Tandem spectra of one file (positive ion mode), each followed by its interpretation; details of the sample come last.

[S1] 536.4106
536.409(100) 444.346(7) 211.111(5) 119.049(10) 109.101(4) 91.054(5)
Ion formula probably C35H54NO3+. Retention time: 14.9 min.
Peak formulas, by exact mass: 536.409 = precursor; 444.346 = C28H46NO3+ (loss of C7H8); 211.111 = C15H15O+; 119.049 = C8H7O+; 109.101 = C8H13+; 91.054 = C7H7+

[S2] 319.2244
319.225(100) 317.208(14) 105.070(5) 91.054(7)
Ion formula probably C18H32NaO3+. Retention time: 15.2 min.

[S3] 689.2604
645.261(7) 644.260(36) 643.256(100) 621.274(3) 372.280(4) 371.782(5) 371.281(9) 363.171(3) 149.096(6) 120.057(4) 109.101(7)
Precursor loses CH2O2 to 643.256. Fragments with one fitting formula: 109.101 C8H13+. Retention time: 17.7 min.

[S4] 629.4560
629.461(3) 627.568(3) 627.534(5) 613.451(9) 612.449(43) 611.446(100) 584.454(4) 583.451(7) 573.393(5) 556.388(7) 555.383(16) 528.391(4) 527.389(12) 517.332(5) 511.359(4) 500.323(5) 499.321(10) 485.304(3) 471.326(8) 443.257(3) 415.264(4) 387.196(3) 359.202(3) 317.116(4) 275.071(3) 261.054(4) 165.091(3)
Precursor loses H2O to 611.446. Formula candidates: C35H66O7P+ 0.60. The first would be C35H65O7P as [M+H]+. Assuming C35H66O7P+: peaks explained: 611.446 C35H64O6P+, 583.451 C34H64O5P+, 573.393 C31H58O7P+, 555.383 C31H56O6P+, 527.389 C30H56O5P+, 517.332 C27H50O7P+, 511.359 C29H52O5P+, 499.321 C27H48O6P+, 471.326 C26H48O5P+. Retention time: 24.2 min.

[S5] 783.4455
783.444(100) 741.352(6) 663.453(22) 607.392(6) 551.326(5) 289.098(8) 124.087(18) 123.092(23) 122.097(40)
Fragments with one fitting formula: 123.092 C7H11N2+, 122.097 C8H12N+. Retention time: 24.6 min.

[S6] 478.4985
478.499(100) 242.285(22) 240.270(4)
Composition C32H64NO+; not identified further. A better scan would help confirm this. Retention time: 26.2 min.
Peak formulas, by exact mass: 478.499 = precursor; 242.285 = C16H36N+; 240.270 = C16H34N+
Candidates for C32H63NO [M+H]+, with the chance of each: N-[(Z)-hexadec-9-enyl]hexadecanamide, CCCCCCC=CCCCCCCCCNC(=O)CCCCCCCCCCCCCCC, p=19%; other, p=81%

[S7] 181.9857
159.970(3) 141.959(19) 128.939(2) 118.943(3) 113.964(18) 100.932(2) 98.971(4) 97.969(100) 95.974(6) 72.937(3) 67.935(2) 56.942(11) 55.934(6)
Reads as inorganic or metal-containing ion. Retention time: 27.7 min.

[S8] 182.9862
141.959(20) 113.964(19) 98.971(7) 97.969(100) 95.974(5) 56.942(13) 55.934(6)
Reads as inorganic or metal-containing ion. Retention time: 28.1 min.

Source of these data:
Sample origin: Pseudo-nitzschia multistriata
MS platform: Bruker Daltonics maXis series
Preparation in this study: Cells filtered, lyophilized, sequentially extracted with dichloromethane, dichloromethane:methanol 1:1 and methanol; C18 UPLC, water/acetonitrile with formic acid, positive ESI, Bruker maXis QToF data-dependent MS/MS.
Sample metadata: medium: artificial sea water; material: cell pellet endo-metabolites
Data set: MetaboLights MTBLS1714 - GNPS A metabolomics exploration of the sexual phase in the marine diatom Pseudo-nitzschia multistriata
Tags: GNPS Metabolomics MetaboLights
